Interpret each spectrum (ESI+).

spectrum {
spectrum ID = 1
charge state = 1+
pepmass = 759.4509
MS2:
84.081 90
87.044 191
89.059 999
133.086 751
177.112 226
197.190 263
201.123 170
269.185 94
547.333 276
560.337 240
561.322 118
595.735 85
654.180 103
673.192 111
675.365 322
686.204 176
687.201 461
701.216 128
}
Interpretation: Fragments with one fitting formula: 133.086 C6H13O3+, 89.059 C4H9O2+, 87.044 C4H7O2+, 84.081 C5H10N+. Often a marker: 133.086 (polyethylene glycol unit), 89.059 (polyethylene glycol unit); isomers are possible. It comes off at 9.9 min.

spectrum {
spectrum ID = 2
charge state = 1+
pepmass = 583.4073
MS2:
84.081 269 [C5H10N+]
89.059 115
100.039 59 [C4H6NO2+]
102.091 119 [C5H12NO+]
123.116 38
133.086 45
154.086 55 [C8H12NO2+]
165.102 86 [C9H13N2O+]
181.158 46 [C12H21O+]
183.113 84 [C9H15N2O2+]
201.124 999 [C9H17N2O3+]
283.131 49
284.261 66
327.291 57
340.321 57 [C21H42NO2+]
341.326 91
383.292 274 [C21H39N2O4+]
401.240 215 [C18H33N4O6+ (C12H22O lost)]
}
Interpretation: Tentatively Bisu-14, O=C1CCCCCCCCCCCCC(=O)N(O)CCCCCNC(=O)CCC(=O)N(O)CCCCCNC(=O)C1 or a related isomer (C30H54N4O7, [M+H]+). It comes off at 10.0 min.
Chance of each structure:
  tenacibactin H, CC(C)CCCCCCCCC(=O)N(O)CCCCCNC(=O)CCC(=O)N(O)CCCCCNC(=O)CCC(=O)O as [M+H-H2O]+ 30%
  Bisu-14, O=C1CCCCCCCCCCCCC(=O)N(O)CCCCCNC(=O)CCC(=O)N(O)CCCCCNC(=O)C1 as [M+H]+ 15%
  none of these 55%

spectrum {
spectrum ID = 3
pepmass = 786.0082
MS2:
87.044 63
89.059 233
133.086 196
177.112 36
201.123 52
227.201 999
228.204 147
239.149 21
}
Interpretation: Fragments with one fitting formula: 133.086 C6H13O3+, 89.059 C4H9O2+, 87.044 C4H7O2+. Often a marker: 133.086 (polyethylene glycol unit), 89.059 (polyethylene glycol unit); isomers are possible. It comes off at 9.9 min.

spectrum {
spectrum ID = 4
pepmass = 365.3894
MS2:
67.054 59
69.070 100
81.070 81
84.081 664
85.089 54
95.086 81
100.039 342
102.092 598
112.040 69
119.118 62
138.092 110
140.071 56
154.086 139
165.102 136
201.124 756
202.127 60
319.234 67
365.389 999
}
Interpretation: Fragments with one fitting formula: 165.102 C9H13N2O+, 154.086 C8H12NO2+, 140.071 C7H10NO2+, 138.092 C8H12NO+, 119.118 C5H15N2O+, 112.040 C5H6NO2+, 102.092 C5H12NO+, 100.039 C4H6NO2+, 95.086 C7H11+, 84.081 C5H10N+, 81.070 C6H9+, 69.070 C5H9+, 67.054 C5H7+. Often a marker: 84.081 (lysine or pipecolate immonium); isomers are possible. It comes off at 10.0 min.

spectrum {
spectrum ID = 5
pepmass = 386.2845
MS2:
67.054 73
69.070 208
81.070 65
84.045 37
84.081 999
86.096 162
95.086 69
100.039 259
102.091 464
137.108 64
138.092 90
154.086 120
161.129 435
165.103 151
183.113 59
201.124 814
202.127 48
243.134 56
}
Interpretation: Fragments with one fitting formula: 165.103 C9H13N2O+, 161.129 C7H17N2O2+, 154.086 C8H12NO2+, 138.092 C8H12NO+, 137.108 C8H13N2+, 102.091 C5H12NO+, 100.039 C4H6NO2+, 95.086 C7H11+, 86.096 C5H12N+, 84.081 C5H10N+, 81.070 C6H9+, 69.070 C5H9+, 67.054 C5H7+. Often a marker: 86.096 (leucine or isoleucine immonium), 84.081 (lysine or pipecolate immonium); isomers are possible. It comes off at 9.9 min.

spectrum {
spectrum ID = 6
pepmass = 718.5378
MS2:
83.087 69
85.102 28
87.045 26
89.061 139
95.087 145
97.103 46
109.103 77
121.102 27
123.118 33
133.088 83
135.119 33
265.256 34
308.300 29
313.278 41
577.420 31
577.531 999 [C34H74O4P+ (C5H3NO4 lost)]
}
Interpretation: Tentative composition C39H77NO8P+. Class: Glycerophospholipids. A better scan would help confirm this. It comes off at 10.0 min.

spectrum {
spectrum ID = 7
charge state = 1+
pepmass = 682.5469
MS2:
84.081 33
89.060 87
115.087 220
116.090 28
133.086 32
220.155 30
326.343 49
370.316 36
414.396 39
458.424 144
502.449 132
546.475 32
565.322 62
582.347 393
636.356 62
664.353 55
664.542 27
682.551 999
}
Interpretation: Fragments with one fitting formula: 133.086 C6H13O3+, 115.087 C5H11N2O+, 89.060 C4H9O2+, 84.081 C5H10N+. Often a marker: 89.060 (polyethylene glycol unit); isomers are possible. It comes off at 9.9 min.

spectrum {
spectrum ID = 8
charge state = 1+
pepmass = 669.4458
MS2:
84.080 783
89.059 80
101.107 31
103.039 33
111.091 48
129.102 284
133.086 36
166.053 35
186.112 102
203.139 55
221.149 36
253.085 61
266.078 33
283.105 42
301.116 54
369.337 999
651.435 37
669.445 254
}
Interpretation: Ranked ion formulas (unconfirmed): C34H61N4O9+ 0.14; C37H62N2NaO7+ 0.11. Fragments with one fitting formula: 89.059 C4H9O2+, 84.080 C5H10N+. Often a marker: 84.080 (lysine or pipecolate immonium); isomers are possible. It comes off at 10.0 min.

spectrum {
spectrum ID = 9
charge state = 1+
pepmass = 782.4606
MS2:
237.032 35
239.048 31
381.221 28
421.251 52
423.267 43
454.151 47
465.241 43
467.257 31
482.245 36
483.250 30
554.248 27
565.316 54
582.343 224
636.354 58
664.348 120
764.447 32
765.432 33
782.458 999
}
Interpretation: Losses from the precursor: NH3 to 765.432, H2O to 764.447. It comes off at 10.1 min.

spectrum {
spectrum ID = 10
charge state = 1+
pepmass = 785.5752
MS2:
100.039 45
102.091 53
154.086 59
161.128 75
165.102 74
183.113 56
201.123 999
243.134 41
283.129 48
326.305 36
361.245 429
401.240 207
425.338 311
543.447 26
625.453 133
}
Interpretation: Fragments with one fitting formula: 165.102 C9H13N2O+, 161.128 C7H17N2O2+, 154.086 C8H12NO2+, 102.091 C5H12NO+. It comes off at 10.1 min.

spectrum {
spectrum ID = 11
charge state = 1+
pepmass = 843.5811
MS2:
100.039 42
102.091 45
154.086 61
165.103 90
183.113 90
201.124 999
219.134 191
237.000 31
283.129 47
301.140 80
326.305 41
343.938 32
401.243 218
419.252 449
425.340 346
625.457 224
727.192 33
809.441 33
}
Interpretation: Fragments with one fitting formula: 165.103 C9H13N2O+, 154.086 C8H12NO2+. It comes off at 10.1 min.

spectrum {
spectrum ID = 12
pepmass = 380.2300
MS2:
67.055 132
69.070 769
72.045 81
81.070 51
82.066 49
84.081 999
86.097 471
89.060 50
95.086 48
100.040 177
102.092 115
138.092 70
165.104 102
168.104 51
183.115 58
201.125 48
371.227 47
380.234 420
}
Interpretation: Fragments with one fitting formula: 102.092 C5H12NO+, 100.040 C4H6NO2+, 89.060 C4H9O2+, 86.097 C5H12N+, 84.081 C5H10N+, 81.070 C6H9+, 72.045 C3H6NO+, 69.070 C5H9+, 67.055 C5H7+. Often a marker: 86.097 (leucine or isoleucine immonium), 84.081 (lysine or pipecolate immonium); isomers are possible. It comes off at 10.1 min.

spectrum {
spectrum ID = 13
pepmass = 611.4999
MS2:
84.080 999 [C5H10N+]
95.085 29
129.102 503 [C6H13N2O+]
130.086 88 [C6H12NO2+]
201.123 80 [C9H17N2O3+]
228.123 76 [C11H18NO4+]
285.243 128 [C17H33O3+]
338.232 55 [C19H32NO4+]
352.248 164 [C20H34NO4+]
366.264 292 [C21H36NO4+]
369.274 53 [C20H37N2O4+]
370.259 75 [C20H36NO5+]
383.291 68 [C21H39N2O4+]
384.275 136 [C21H38NO5+]
387.286 72 [C20H39N2O5+]
401.302 108 [C21H41N2O5+]
593.489 103 [C35H65N2O5+ (H2O lost)]
611.500 755 [precursor]
}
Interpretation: Ion C35H67N2O6+, likely [M+H]+ of C35H66N2O6; structure open. Class: Carboxylic acids and derivatives. It comes off at 10.0 min.

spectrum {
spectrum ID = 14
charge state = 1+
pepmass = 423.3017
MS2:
84.081 999 [C5H10N+]
86.096 524 [C5H12N+]
126.091 259 [C7H12NO+]
128.107 344 [C7H14NO+]
133.101 664 [C10H13+]
143.086 224 [C11H11+]
145.101 186 [C11H13+]
157.102 117 [C12H13+]
161.129 96 [C7H17N2O2+]
171.117 264 [C13H15+]
173.133 228 [C13H17+]
201.124 161
209.133 110 [C16H17+]
221.166 218 [C13H21N2O+]
263.180 165 [C20H23+ (C7H16N2O2 lost)]
265.196 247 [C20H25+ (C7H14N2O2 lost)]
331.239 115 [C20H31N2O2+ (C7H8 lost)]
423.301 246 [precursor]
}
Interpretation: Tentative composition C27H39N2O2+. It comes off at 9.8 min.
Chance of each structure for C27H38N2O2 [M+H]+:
  CC1=C2CC3C(CC2(C)CCC1)OC(=O)C3CN1CCN(c2cccc(C)c2)C(C)C1 11%
  Cc1cc2c(cc1Cc1ccc(C(=O)N(C)C3CCN(C)C3)o1)C(C)(C)CCC2(C)C 9%
  none of these 80%

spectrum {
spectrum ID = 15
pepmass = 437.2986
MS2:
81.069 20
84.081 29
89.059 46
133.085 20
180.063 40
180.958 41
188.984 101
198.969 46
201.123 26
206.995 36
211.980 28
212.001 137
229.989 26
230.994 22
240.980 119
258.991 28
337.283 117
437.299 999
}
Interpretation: The ion is C22H42N2NaO5+. A better scan would help confirm this. It comes off at 10.0 min.

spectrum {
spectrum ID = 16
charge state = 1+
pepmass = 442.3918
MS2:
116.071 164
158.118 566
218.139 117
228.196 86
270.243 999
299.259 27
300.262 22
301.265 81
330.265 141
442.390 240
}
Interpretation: Ranked ion formulas (unconfirmed): C26H52NO4+ 0.51. Top candidate: [M+H]+ of C26H51NO4. Under C26H52NO4+: fragment formulas: 330.265 C18H36NO4+, 270.243 C16H32NO2+, 228.196 C13H26NO2+, 218.139 C10H20NO4+, 158.118 C8H16NO2+, 116.071 C5H10NO2+. It comes off at 9.8 min.

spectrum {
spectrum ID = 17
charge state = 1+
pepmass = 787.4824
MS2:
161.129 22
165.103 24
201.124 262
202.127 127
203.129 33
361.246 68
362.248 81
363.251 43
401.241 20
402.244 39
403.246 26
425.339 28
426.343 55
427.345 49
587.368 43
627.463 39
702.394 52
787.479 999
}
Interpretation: Fragments with one fitting formula: 165.103 C9H13N2O+, 161.129 C7H17N2O2+. It comes off at 10.1 min.

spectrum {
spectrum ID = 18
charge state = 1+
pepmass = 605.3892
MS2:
87.044 57 [C4H7O2+]
89.059 88
133.085 33
222.181 36 [C9H24N3O3+]
305.256 191
312.776 27
369.363 23
396.101 24
405.271 131
461.383 31
505.370 45
514.804 29
561.397 132 [C29H54N4NaO5+ (CO2 lost)]
605.388 999 [precursor]
}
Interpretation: Tentatively Bisu-14, O=C1CCCCCCCCCCCCC(=O)N(O)CCCCCNC(=O)CCC(=O)N(O)CCCCCNC(=O)C1 or a related isomer (C30H54N4O7, [M+Na]+). This ion alone may not settle the call. It comes off at 10.0 min.

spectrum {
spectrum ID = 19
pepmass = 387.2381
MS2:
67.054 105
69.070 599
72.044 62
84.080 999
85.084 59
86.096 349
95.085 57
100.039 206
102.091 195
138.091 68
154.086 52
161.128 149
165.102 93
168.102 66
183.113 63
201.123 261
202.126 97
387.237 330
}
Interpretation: Fragments with one fitting formula: 100.039 C4H6NO2+, 95.085 C7H11+, 86.096 C5H12N+, 84.080 C5H10N+, 72.044 C3H6NO+, 69.070 C5H9+, 67.054 C5H7+. Often a marker: 86.096 (leucine or isoleucine immonium), 84.080 (lysine or pipecolate immonium); isomers are possible. It comes off at 9.9 min.

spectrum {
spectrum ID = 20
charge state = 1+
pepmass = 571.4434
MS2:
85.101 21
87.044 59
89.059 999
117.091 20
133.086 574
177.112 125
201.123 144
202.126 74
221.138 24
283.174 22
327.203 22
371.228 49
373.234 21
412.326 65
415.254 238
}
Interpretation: Fragments with one fitting formula: 89.059 C4H9O2+, 87.044 C4H7O2+. Often a marker: 89.059 (polyethylene glycol unit); isomers are possible. It comes off at 10.1 min.

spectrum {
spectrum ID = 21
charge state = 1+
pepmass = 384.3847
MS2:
84.081 183 [C5H10N+]
100.039 67
102.091 77 [C5H12NO+]
154.086 26
165.102 43
166.106 28
183.113 23
201.124 133
202.127 84
268.300 999 [C18H38N+ (C6H12O2 lost)]
328.322 51 [C20H42NO2+ (C4H8 lost)]
384.385 390 [precursor]
}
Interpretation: Tentative composition C24H50NO2+. It comes off at 10.1 min.

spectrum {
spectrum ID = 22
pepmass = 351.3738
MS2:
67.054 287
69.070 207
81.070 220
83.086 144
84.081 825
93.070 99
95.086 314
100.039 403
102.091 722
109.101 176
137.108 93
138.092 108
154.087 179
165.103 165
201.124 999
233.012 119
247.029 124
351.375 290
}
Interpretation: Fragments with one fitting formula: 138.092 C8H12NO+, 137.108 C8H13N2+, 109.101 C8H13+, 102.091 C5H12NO+, 100.039 C4H6NO2+, 95.086 C7H11+, 93.070 C7H9+, 84.081 C5H10N+, 83.086 C6H11+, 81.070 C6H9+, 69.070 C5H9+, 67.054 C5H7+. Often a marker: 84.081 (lysine or pipecolate immonium); isomers are possible. It comes off at 10.0 min.

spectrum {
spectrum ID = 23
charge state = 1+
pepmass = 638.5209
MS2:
87.044 28 [C4H7O2+]
89.059 114
100.076 23 [C5H10NO+]
112.076 32 [C6H10NO+]
132.102 24 [C6H14NO2+]
133.086 40
220.154 26 [C10H22NO4+]
309.326 26
310.311 48 [C20H40NO+]
310.348 25 [C21H44N+]
326.341 31 [C21H44NO+]
370.368 57 [C23H48NO2+]
386.238 41 [C16H36NO9+]
414.395 74 [C25H52NO3+]
458.420 200 [C27H56NO4+ (C7H16O5 lost)]
502.445 63
546.472 28 [C31H64NO6+ (C3H8O3 lost)]
638.520 999 [precursor]
}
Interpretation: Tentative composition C34H72NO9+. It comes off at 9.9 min.

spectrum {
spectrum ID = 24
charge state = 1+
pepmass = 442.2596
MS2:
84.081 218 [C5H10N+]
89.060 227
95.086 52 [C7H11+]
102.091 74 [C5H12NO+]
119.086 999 [C9H11+]
133.086 112
135.080 119 [C9H11O+]
201.124 109
240.992 48
282.059 43
}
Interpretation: Tentative composition C26H36NO5+. It comes off at 10.1 min.

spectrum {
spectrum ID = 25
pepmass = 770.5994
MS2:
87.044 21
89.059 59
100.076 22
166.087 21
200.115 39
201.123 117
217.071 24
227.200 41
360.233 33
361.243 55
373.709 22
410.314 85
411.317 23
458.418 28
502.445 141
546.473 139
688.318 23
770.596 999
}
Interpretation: Fragments with one fitting formula: 166.087 C9H12NO2+, 100.076 C5H10NO+, 89.059 C4H9O2+, 87.044 C4H7O2+. Often a marker: 89.059 (polyethylene glycol unit); isomers are possible. It comes off at 9.9 min.

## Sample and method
Organism or sample type: Streptomyces coelicolor
MS platform: Orbitrap ID-X
Sample metadata: extract: butanol; method: Orbitrap ID-X LC-MS/MS
Project: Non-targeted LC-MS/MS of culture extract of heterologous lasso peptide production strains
